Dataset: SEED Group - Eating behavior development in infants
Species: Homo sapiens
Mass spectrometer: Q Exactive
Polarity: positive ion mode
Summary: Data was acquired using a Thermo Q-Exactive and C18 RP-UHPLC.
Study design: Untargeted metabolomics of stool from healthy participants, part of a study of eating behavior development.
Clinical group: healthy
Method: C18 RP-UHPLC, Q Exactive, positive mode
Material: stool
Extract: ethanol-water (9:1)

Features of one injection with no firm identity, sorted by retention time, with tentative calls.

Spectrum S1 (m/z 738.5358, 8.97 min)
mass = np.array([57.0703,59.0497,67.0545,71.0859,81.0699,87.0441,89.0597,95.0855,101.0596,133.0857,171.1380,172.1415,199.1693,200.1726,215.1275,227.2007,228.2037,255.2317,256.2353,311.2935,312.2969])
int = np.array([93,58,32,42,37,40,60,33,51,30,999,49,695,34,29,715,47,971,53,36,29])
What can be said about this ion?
Ion formula probably C38H76NO12+.
Peaks:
  255.2317 C16H31O2+
  227.2007 C14H27O2+
  199.1693 C12H23O2+
  171.1380 C10H19O2+
  101.0596 C5H9O2+
  89.0597 C4H9O2+
  71.0859 C5H11+
  59.0497 C3H7O+
  57.0703 C4H9+

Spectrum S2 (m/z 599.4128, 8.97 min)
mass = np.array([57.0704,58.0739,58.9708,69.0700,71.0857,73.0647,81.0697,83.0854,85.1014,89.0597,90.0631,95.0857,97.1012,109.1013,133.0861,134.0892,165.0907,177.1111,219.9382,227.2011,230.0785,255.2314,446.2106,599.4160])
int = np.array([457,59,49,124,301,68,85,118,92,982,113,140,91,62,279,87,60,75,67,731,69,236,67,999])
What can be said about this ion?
Tentatively Nonoxynol-9, CCCCCCCCCc1ccc(OCCOCCOCCOCCOCCOCCOCCOCCOCCO)cc1 (C33H60O10, [M+H-H2O]+). A better scan would help confirm this.
Possible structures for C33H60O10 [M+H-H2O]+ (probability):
  Nonoxynol-9, CCCCCCCCCc1ccc(OCCOCCOCCOCCOCCOCCOCCOCCOCCO)cc1, p=0.52
  none of these, p=0.48
Peaks:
  599.4160 C33H59O9+ (precursor)
  255.2314 C16H31O2+
  227.2011 C14H27O2+
  165.0907 C10H13O2+
  109.1013 C8H13+
  97.1012 C7H13+
  95.0857 C7H11+
  85.1014 C6H13+
  83.0854 C6H11+
  81.0697 C6H9+
  73.0647 C4H9O+
  71.0857 C5H11+
  69.0700 C5H9+
  57.0704 C4H9+

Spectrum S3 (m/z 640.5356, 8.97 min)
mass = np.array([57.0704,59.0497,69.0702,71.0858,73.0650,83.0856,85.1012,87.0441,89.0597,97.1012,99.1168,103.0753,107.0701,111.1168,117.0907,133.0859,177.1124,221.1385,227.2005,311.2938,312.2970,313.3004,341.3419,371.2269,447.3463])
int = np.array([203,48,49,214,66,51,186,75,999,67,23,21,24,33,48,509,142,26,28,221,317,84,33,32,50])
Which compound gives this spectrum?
Tentatively CCCCCCCCCCCCCCCCCCOCCOCCOCCOCCOCCOCCOCCOCCO or a related isomer (C34H70O9, [M+NH4]+). Likely class: Organooxygen compounds.
Possible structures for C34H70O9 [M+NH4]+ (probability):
  CCCCCCCCCCCCCCCCCCOCCOCCOCCOCCOCCOCCOCCOCCO, p=0.53
  none of these, p=0.47
Peaks:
  311.2938 C20H39O2+
  117.0907 C6H13O2+
  97.1012 C7H13+
  87.0441 C4H7O2+
  85.1012 C6H13+
  83.0856 C6H11+
  73.0650 C4H9O+
  71.0858 C5H11+
  69.0702 C5H9+
  59.0497 C3H7O+
  57.0704 C4H9+

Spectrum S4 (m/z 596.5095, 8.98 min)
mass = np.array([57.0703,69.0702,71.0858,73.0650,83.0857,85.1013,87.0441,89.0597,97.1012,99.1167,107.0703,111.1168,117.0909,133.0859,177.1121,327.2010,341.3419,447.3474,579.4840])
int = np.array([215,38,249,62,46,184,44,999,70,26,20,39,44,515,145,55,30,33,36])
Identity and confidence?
Tentatively CCCCCCCCCCCCCCCCCCOCCOCCOCCOCCOCCOCCOCCO or a related isomer (C32H66O8, [M+NH4]+). Likely class: Organooxygen compounds.
Possible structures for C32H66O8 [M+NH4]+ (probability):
  CCCCCCCCCCCCCCCCCCOCCOCCOCCOCCOCCOCCOCCO, p=0.51
  none of these, p=0.49
Peaks:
  327.2010 C14H31O8+
  117.0909 C6H13O2+
  97.1012 C7H13+
  87.0441 C4H7O2+
  85.1013 C6H13+
  83.0857 C6H11+
  73.0650 C4H9O+
  71.0858 C5H11+
  57.0703 C4H9+

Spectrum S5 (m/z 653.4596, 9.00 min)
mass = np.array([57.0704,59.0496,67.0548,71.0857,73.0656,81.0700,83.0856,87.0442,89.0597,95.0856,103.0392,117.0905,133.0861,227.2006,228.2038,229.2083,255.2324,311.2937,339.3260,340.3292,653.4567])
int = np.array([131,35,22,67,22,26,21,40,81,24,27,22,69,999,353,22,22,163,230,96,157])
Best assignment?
Fragments with one fitting formula: 89.0597 C4H9O2+, 71.0857 C5H11+, 57.0704 C4H9+. Formula: undetermined. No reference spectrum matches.

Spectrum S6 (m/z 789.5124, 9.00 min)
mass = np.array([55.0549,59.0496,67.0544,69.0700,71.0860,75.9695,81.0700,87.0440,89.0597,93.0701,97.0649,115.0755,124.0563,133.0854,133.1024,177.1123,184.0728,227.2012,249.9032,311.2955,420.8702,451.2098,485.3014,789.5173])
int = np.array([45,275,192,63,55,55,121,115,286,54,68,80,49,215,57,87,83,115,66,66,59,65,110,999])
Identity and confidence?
Tentatively CCCCCCCCCCCC(=O)OCCOCCOCCOCCOCCOCCOCCOCCOCCOC(=O)CCCCCCCCC or a related isomer (C40H78O12, [M+K]+). Another ion of the same compound would help confirm this.
Peaks:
  789.5173 C40H78KO12+ (precursor)
  311.2955 C20H39O2+
  227.2012 C14H27O2+
  184.0728 C9H12O4+•
  177.1123 C8H17O4+
  115.0755 C6H11O2+
  97.0649 C6H9O+
  93.0701 C7H9+
  89.0597 C4H9O2+
  87.0440 C4H7O2+
  81.0700 C6H9+
  71.0860 C5H11+
  69.0700 C5H9+
  67.0544 C5H7+
  59.0496 C3H7O+
  55.0549 C4H7+

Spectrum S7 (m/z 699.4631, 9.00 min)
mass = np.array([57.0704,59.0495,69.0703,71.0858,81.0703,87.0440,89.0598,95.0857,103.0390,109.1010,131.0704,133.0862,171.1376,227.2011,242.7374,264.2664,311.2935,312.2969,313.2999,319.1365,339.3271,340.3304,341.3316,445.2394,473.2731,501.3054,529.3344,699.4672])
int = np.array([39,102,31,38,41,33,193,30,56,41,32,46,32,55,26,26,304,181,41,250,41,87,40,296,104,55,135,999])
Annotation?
Fragments with one fitting formula: 131.0704 C6H11O3+, 109.1010 C8H13+, 103.0390 C4H7O3+, 95.0857 C7H11+, 89.0598 C4H9O2+, 87.0440 C4H7O2+, 81.0703 C6H9+, 71.0858 C5H11+, 69.0703 C5H9+, 59.0495 C3H7O+, 57.0704 C4H9+. Commonly read as 89.0598 (polyethylene glycol unit), though other structures fit. Formula: undetermined. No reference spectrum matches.

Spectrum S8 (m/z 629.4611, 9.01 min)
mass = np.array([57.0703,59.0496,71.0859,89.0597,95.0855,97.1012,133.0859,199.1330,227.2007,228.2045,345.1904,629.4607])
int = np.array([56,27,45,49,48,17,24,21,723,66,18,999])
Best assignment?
Tentatively CCCCCCCCCCCC(=O)OCCOCCOCCOCCOCCOCCOCCOCCCCCCC or a related isomer (C33H66O9, [M+Na]+).
Possible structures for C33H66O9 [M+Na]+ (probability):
  CCCCCCCCCCCC(=O)OCCOCCOCCOCCOCCOCCOCCOCCCCCCC, p=0.63
  none of these, p=0.37
Peaks:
  629.4607 C33H66NaO9+ (precursor)
  227.2007 C14H27O2+
  95.0855 C7H11+
  71.0859 C5H11+
  57.0703 C4H9+

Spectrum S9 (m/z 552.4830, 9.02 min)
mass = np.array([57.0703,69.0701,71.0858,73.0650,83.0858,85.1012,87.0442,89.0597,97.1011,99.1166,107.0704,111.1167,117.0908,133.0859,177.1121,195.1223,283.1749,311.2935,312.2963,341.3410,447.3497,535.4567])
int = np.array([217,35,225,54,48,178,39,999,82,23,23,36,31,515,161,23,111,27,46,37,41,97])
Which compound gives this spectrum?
Tentatively CCCCCCCCCCCCCCCCCCOCCOCCOCCOCCOCCOCCO or a related isomer (C30H62O7, [M+NH4]+). Likely class: Organooxygen compounds.
Possible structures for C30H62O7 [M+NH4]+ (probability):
  CCCCCCCCCCCCCCCCCCOCCOCCOCCOCCOCCOCCO, p=0.67
  none of these, p=0.33
Peaks:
  535.4567 C30H63O7+
  283.1749 C12H27O7+
  97.1011 C7H13+
  85.1012 C6H13+
  83.0858 C6H11+
  73.0650 C4H9O+
  71.0858 C5H11+
  57.0703 C4H9+

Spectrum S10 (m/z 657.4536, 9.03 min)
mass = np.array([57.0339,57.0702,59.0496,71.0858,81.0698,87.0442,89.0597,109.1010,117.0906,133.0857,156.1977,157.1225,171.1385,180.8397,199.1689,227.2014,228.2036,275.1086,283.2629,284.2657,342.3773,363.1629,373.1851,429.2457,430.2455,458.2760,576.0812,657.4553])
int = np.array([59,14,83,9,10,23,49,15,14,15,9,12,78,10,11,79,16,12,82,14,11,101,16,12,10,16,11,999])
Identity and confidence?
Fragments with one fitting formula: 171.1385 C10H19O2+, 157.1225 C9H17O2+, 109.1010 C8H13+, 89.0597 C4H9O2+, 87.0442 C4H7O2+, 81.0698 C6H9+, 71.0858 C5H11+, 59.0496 C3H7O+, 57.0702 C4H9+, 57.0339 C3H5O+. Commonly read as 89.0597 (polyethylene glycol unit), though other structures fit. Formula: undetermined. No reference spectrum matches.

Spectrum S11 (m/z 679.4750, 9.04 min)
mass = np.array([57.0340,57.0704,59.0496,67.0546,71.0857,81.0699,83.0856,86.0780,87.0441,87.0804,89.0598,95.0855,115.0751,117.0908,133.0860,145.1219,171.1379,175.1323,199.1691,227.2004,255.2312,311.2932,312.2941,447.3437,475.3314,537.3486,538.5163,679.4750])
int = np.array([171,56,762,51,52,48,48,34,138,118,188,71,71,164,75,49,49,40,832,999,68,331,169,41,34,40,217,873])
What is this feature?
Fragments with one fitting formula: 95.0855 C7H11+, 89.0598 C4H9O2+, 87.0804 C5H11O+, 87.0441 C4H7O2+, 71.0857 C5H11+, 67.0546 C5H7+, 59.0496 C3H7O+, 57.0704 C4H9+, 57.0340 C3H5O+. Commonly read as 89.0598 (polyethylene glycol unit), though other structures fit. Tentative formulas, best first: C39H67O9+ (90% of fragment height). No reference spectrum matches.

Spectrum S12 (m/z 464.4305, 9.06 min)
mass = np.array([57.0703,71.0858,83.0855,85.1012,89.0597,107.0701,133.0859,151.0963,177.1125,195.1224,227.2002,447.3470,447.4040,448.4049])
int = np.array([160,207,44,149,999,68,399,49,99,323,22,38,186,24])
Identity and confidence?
Tentatively 2-[2-[2-(2-octadecoxyethoxy)ethoxy]ethoxy]ethanol, CCCCCCCCCCCCCCCCCCOCCOCCOCCOCCO or a related isomer (C26H54O5, [M+NH4]+). Likely class: Organooxygen compounds.
Possible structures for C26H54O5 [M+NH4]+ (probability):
  2-[2-[2-(2-octadecoxyethoxy)ethoxy]ethoxy]ethanol, CCCCCCCCCCCCCCCCCCOCCOCCOCCOCCO, p=0.68
  none of these, p=0.32
Peaks:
  447.4040 C26H55O5+
  195.1224 C8H19O5+
  151.0963 C6H15O4+
  107.0701 C4H11O3+
  85.1012 C6H13+
  83.0855 C6H11+
  71.0858 C5H11+
  57.0703 C4H9+

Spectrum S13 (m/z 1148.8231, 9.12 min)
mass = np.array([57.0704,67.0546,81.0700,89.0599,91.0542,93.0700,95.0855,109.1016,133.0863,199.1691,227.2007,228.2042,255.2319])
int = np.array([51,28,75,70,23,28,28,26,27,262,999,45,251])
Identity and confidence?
Fragments with one fitting formula: 89.0599 C4H9O2+, 81.0700 C6H9+, 57.0704 C4H9+. Formula: undetermined. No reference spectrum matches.

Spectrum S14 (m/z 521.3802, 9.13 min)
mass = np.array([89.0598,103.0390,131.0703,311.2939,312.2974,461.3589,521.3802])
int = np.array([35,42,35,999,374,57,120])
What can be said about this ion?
Likely formula C29H54O6 ([M+Na]+, ion C29H54NaO6+). A better scan would help confirm this.
Peaks:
  521.3802 C29H54NaO6+ (precursor)
  461.3589 C27H50NaO4+
  311.2939 C20H39O2+
  103.0390 C4H7O3+

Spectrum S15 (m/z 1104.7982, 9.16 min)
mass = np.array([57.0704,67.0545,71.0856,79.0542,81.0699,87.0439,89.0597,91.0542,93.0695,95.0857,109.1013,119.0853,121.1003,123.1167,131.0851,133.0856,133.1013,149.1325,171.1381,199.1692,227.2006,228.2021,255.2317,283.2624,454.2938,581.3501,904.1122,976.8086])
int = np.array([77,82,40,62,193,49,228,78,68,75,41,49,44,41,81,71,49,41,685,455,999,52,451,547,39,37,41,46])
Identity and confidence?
Fragments with one fitting formula: 171.1381 C10H19O2+, 131.0851 C10H11+, 95.0857 C7H11+, 93.0695 C7H9+, 91.0542 C7H7+, 89.0597 C4H9O2+, 81.0699 C6H9+, 79.0542 C6H7+, 67.0545 C5H7+, 57.0704 C4H9+. Commonly read as 89.0597 (polyethylene glycol unit), though other structures fit. Formula: undetermined. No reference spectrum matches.

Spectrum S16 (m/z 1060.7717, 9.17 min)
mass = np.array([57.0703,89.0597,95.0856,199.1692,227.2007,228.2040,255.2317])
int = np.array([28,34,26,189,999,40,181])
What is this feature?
Likely formula C54H106O18 ([M+NH4]+, ion C54H110NO18+).
Possible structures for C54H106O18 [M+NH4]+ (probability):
  CCCCCCCCCCCC(=O)OCCOCCOCCOCCOCCOCCOCCOCCOCCOCCOCCOCCOCCOCCOCCOC(=O)CCCCCCCCCCC (in silico), p=0.12
  CCCCCCCCCCCCCC(=O)OCCOCCOCCOCCOCCOCCOCCOCCOCCOCCOCCOCCOCCOCCOCCOC(=O)CCCCCCCCC (in silico), p=0.05
  none of these, p=0.83
Peaks:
  255.2317 C16H31O2+
  227.2007 C14H27O2+
  199.1692 C12H23O2+

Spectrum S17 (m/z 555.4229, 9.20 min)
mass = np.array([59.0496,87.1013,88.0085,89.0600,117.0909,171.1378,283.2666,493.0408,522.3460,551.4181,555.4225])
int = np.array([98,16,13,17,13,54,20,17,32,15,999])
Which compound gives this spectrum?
Likely formula C30H60O7 ([M+Na]+, ion C30H60NaO7+). Another ion of the same compound would help confirm this.
Peaks:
  555.4225 C30H60NaO7+ (precursor)
  171.1378 C10H19O2+
  117.0909 C6H13O2+
  59.0496 C3H7O+

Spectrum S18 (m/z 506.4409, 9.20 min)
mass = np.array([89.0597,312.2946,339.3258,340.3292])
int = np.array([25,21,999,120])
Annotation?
Likely formula C28H56O6 ([M+NH4]+, ion C28H60NO6+). Some main peaks are unassigned, so the spectrum may be mixed.

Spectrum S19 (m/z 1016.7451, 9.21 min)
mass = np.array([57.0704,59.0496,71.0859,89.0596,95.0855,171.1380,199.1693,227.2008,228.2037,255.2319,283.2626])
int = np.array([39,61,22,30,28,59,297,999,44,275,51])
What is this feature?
Fragments with one fitting formula: 171.1380 C10H19O2+, 59.0496 C3H7O+. Formula: undetermined. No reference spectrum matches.
